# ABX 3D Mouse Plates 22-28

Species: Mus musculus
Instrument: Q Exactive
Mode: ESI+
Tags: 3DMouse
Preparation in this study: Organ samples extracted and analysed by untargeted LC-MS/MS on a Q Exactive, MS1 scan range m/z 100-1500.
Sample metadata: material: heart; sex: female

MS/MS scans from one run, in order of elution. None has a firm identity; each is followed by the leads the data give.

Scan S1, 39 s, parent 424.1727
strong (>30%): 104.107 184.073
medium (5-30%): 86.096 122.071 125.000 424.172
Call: Tentative composition C17H31NO9P+. Class: Glycerophospholipids.
Assigned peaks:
  424.172 C17H31NO9P+ precursor
  184.073 C5H15NO4P+
  125.000 C2H6O4P+
  104.107 C5H14NO+
  86.096 C5H12N+

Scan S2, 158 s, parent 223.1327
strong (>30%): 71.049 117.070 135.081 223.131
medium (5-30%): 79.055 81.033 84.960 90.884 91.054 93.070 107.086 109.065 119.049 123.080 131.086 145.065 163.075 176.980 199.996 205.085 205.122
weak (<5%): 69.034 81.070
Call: Ranked ion formulas (unconfirmed): C13H19O3+ 0.86. Under C13H19O3+: fragment formulas: 205.122 C13H17O2+, 163.075 C10H11O2+, 145.065 C10H9O+, 135.081 C9H11O+, 131.086 C10H11+, 123.080 C8H11O+, 119.049 C8H7O+, 117.070 C9H9+, 109.065 C7H9O+, 107.086 C8H11+, 93.070 C7H9+, 91.054 C7H7+, 81.070 C6H9+, 81.033 C5H5O+, 79.055 C6H7+, 71.049 C4H7O+, 69.034 C4H5O+.

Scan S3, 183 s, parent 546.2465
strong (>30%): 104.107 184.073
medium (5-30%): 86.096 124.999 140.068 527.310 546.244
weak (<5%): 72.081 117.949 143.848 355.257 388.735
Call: By mass alone: 104.107 C5H14NO+, 86.096 C5H12N+. Often a marker: 104.107 (choline); isomers are possible.

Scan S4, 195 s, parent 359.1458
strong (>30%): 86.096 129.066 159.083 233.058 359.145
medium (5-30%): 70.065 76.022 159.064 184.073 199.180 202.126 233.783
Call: By mass alone: 129.066 C5H9N2O2+, 86.096 C5H12N+, 70.065 C4H8N+. Often a marker: 70.065 (proline immonium); isomers are possible.

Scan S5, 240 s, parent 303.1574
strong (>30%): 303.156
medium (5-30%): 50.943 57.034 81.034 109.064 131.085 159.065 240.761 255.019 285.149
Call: Tentative composition C16H24NaO4+. A better scan would help confirm this.
Assigned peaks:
  303.156 C16H24NaO4+ precursor
  159.065 C7H11O4+
  131.085 C10H11+
  109.064 C7H9O+
  81.034 C5H5O+
  57.034 C3H5O+

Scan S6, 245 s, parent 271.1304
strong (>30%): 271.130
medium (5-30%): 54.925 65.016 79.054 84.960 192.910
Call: Composition C15H20NaO3+; not identified further. This ion alone may not settle the call.

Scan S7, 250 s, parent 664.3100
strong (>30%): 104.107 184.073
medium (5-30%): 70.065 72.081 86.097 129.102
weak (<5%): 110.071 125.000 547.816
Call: By mass alone: 129.102 C6H13N2O+, 104.107 C5H14NO+, 86.097 C5H12N+, 72.081 C4H10N+, 70.065 C4H8N+. Often a marker: 104.107 (choline), 70.065 (proline immonium); isomers are possible.

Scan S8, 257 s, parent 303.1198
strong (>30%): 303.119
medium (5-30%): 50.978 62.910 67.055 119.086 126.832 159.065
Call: Likely formula C15H20O5 ([M+Na]+, ion C15H20NaO5+).
Assigned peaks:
  303.119 C15H20NaO5+ precursor
  159.065 C7H11O4+
  119.086 C9H11+
  67.055 C5H7+
Structure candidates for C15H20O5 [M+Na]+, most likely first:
  0.28 Phaseic acid, CC(C=CC1(O)C2(C)COC1(C)CC(=O)C2)=CC(=O)O
  0.72 something else

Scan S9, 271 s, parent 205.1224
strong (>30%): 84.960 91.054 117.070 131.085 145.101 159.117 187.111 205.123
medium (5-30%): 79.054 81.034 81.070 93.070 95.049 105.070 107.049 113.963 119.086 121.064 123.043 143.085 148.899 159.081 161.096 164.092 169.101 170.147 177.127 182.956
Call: Composition C13H17O2+; not identified further.
Assigned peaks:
  205.123 C13H17O2+ precursor
  187.111 C13H15O+ (H2O lost)
  177.127 C12H17O+ (CO lost)
  169.101 C13H13+ (2 H2O lost)
  161.096 C11H13O+ (C2H4O lost)
  159.117 C12H15+ (CH2O2 lost)
  159.081 C11H11O+ (C2H6O lost)
  145.101 C11H13+ (C2H4O2 lost)
  143.085 C11H11+ (C2H6O2 lost)
  131.085 C10H11+ (C3H6O2 lost)
  123.043 C7H7O2+ (C6H10 lost)
  121.064 C8H9O+ (C5H8O lost)
  119.086 C9H11+ (C4H6O2 lost)
  117.070 C9H9+ (C4H8O2 lost)
  107.049 C7H7O+ (C6H10O lost)
  105.070 C8H9+
  95.049 C6H7O+
  93.070 C7H9+
  91.054 C7H7+
  81.070 C6H9+
  81.034 C5H5O+
  79.054 C6H7+

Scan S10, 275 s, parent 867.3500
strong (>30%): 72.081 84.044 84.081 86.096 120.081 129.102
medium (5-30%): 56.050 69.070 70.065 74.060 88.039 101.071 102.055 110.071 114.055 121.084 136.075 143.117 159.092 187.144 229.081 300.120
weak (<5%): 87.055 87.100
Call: By mass alone: 159.092 C10H11N2+, 136.075 C8H10NO+, 129.102 C6H13N2O+, 120.081 C8H10N+, 114.055 C5H8NO2+, 110.071 C5H8N3+, 102.055 C4H8NO2+, 101.071 C4H9N2O+, 88.039 C3H6NO2+, 86.096 C5H12N+, 84.081 C5H10N+, 84.044 C4H6NO+, 74.060 C3H8NO+, 72.081 C4H10N+, 70.065 C4H8N+, 69.070 C5H9+, 56.050 C3H6N+. Often a marker: 120.081 (phenylalanine immonium), 110.071 (histidine immonium), 84.081 (lysine or pipecolate immonium); isomers are possible.

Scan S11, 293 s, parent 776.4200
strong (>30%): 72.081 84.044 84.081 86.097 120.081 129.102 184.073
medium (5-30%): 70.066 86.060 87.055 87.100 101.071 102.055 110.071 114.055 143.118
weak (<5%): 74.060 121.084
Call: By mass alone: 143.118 C7H15N2O+, 129.102 C6H13N2O+, 120.081 C8H10N+, 114.055 C5H8NO2+, 110.071 C5H8N3+, 102.055 C4H8NO2+, 101.071 C4H9N2O+, 87.055 C3H7N2O+, 86.097 C5H12N+, 86.060 C4H8NO+, 84.081 C5H10N+, 84.044 C4H6NO+, 72.081 C4H10N+, 70.066 C4H8N+. Often a marker: 120.081 (phenylalanine immonium), 110.071 (histidine immonium), 84.081 (lysine or pipecolate immonium); isomers are possible.

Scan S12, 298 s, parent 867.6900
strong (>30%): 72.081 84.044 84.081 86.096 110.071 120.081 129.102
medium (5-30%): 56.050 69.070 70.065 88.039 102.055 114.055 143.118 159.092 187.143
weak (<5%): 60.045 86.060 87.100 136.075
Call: By mass alone: 159.092 C10H11N2+, 143.118 C7H15N2O+, 129.102 C6H13N2O+, 120.081 C8H10N+, 114.055 C5H8NO2+, 110.071 C5H8N3+, 102.055 C4H8NO2+, 88.039 C3H6NO2+, 86.096 C5H12N+, 84.081 C5H10N+, 84.044 C4H6NO+, 72.081 C4H10N+, 70.065 C4H8N+, 69.070 C5H9+, 56.050 C3H6N+. Often a marker: 120.081 (phenylalanine immonium), 110.071 (histidine immonium), 84.081 (lysine or pipecolate immonium); isomers are possible.

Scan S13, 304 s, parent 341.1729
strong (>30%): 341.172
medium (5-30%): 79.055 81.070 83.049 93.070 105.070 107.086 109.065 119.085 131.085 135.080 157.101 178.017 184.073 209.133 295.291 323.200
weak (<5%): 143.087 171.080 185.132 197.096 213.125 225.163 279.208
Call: Tentative composition C19H26NaO4+. A better scan would help confirm this.
Assigned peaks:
  341.172 C19H26NaO4+ precursor
  225.163 C17H21+
  213.125 C13H18NaO+
  209.133 C16H17+
  197.096 C14H13O+
  185.132 C14H17+
  184.073 C9H12O4+•
  171.080 C12H11O+
  157.101 C12H13+
  135.080 C9H11O+
  131.085 C10H11+
  119.085 C9H11+
  109.065 C7H9O+
  107.086 C8H11+
  105.070 C8H9+
  93.070 C7H9+
  83.049 C5H7O+
  81.070 C6H9+
  79.055 C6H7+

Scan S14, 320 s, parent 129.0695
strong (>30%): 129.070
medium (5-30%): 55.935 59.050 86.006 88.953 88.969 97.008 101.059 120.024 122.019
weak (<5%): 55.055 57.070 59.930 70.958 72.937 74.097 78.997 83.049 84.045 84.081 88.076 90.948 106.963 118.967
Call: Tentative composition C10H9+. Possibly formed in the source.

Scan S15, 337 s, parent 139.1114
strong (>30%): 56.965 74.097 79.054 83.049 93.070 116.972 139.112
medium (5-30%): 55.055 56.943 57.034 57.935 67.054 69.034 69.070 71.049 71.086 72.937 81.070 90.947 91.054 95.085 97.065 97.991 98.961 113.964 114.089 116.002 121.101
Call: Likely formula C9H14O ([M+H]+, ion C9H15O+).
Assigned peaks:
  139.112 C9H15O+ precursor
  121.101 C9H13+ (H2O lost)
  97.065 C6H9O+ (C3H6 lost)
  95.085 C7H11+ (C2H4O lost)
  93.070 C7H9+ (C2H6O lost)
  91.054 C7H7+ (C2H8O lost)
  83.049 C5H7O+ (C4H8 lost)
  81.070 C6H9+ (C3H6O lost)
  79.054 C6H7+ (C3H8O lost)
  71.086 C5H11+ (C4H4O lost)
  71.049 C4H7O+ (C5H8 lost)
  69.070 C5H9+ (C4H6O lost)
  69.034 C4H5O+ (C5H10 lost)
  67.054 C5H7+ (C4H8O lost)
  57.034 C3H5O+ (C6H10 lost)
  55.055 C4H7+ (C5H8O lost)
Structure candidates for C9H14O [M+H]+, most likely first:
  0.28 2,4-Nonadienal, CCCCC=CC=CC=O
  0.03 7-methylocta-2,4-dienal, CC(C)CC=CC=CC=O
  0.69 something else

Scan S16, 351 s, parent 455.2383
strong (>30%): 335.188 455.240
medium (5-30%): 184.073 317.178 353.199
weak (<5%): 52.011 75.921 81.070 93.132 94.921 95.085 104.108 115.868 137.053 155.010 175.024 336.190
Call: By mass alone: 95.085 C7H11+, 81.070 C6H9+.

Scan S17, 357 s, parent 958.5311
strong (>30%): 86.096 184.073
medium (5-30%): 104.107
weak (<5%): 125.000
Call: By mass alone: 104.107 C5H14NO+, 86.096 C5H12N+. Often a marker: 104.107 (choline); isomers are possible.

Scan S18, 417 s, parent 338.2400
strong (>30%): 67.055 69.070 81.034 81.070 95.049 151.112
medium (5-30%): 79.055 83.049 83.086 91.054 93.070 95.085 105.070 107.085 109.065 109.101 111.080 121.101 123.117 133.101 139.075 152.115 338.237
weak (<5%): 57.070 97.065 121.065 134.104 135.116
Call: By mass alone: 133.101 C10H13+, 123.117 C9H15+, 121.101 C9H13+, 111.080 C7H11O+, 109.101 C8H13+, 109.065 C7H9O+, 107.085 C8H11+, 105.070 C8H9+, 95.085 C7H11+, 95.049 C6H7O+, 93.070 C7H9+, 91.054 C7H7+, 83.086 C6H11+, 83.049 C5H7O+, 81.070 C6H9+, 81.034 C5H5O+, 79.055 C6H7+, 69.070 C5H9+, 67.055 C5H7+.

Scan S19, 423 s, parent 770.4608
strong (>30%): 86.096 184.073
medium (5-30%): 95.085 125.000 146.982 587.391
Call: By mass alone: 95.085 C7H11+, 86.096 C5H12N+.
